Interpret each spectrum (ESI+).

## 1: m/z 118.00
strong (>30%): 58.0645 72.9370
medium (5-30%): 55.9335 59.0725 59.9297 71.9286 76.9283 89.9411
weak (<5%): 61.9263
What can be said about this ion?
Reads as inorganic or metal-containing ion. Confidence 0.80. Observed at 12.2 min.

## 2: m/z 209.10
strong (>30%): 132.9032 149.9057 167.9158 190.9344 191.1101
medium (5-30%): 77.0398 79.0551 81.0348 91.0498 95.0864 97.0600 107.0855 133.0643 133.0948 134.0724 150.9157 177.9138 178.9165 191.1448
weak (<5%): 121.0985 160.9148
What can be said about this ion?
Reads as inorganic or metal-containing ion. This scan alone may not settle the call. Confidence 0.78. Observed at 12.2 min.

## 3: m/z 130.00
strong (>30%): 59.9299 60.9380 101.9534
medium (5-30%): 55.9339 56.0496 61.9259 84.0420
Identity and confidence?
Reads as inorganic or metal-containing ion. Confidence 0.80. Observed at 12.2 min.

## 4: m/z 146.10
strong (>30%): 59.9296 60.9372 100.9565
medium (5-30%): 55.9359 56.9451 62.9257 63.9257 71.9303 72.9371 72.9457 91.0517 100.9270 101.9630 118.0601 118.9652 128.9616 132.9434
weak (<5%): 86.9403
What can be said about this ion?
Reads as inorganic or metal-containing ion. Confidence 0.80. Observed at 12.2 min.

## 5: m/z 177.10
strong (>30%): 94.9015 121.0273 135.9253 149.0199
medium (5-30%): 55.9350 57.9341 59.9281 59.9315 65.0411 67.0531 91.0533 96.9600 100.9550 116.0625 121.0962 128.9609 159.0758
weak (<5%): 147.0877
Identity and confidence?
Reads as inorganic or metal-containing ion. This scan alone may not settle the call. Confidence 0.78. Observed at 12.2 min.

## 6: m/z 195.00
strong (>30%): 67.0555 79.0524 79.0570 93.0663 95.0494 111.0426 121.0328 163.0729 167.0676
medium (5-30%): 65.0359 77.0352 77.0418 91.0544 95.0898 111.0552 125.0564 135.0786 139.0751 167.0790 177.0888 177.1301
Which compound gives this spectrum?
Formula: undetermined. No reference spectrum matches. Observed at 12.2 min.

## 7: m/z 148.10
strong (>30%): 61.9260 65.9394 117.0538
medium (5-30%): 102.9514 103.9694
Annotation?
Reads as inorganic or metal-containing ion. This scan alone may not settle the call. Confidence 0.78. Observed at 12.2 min.

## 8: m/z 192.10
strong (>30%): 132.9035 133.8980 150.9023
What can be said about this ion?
Reads as inorganic or metal-containing ion. This scan alone may not settle the call. Confidence 0.78. Observed at 12.2 min.

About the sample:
Species: Mus musculus
MS platform: ABI Sciex 5600 TripleTOF
Genotype: wild type
Material: serum
Treatment: none (chow diet)
Sample: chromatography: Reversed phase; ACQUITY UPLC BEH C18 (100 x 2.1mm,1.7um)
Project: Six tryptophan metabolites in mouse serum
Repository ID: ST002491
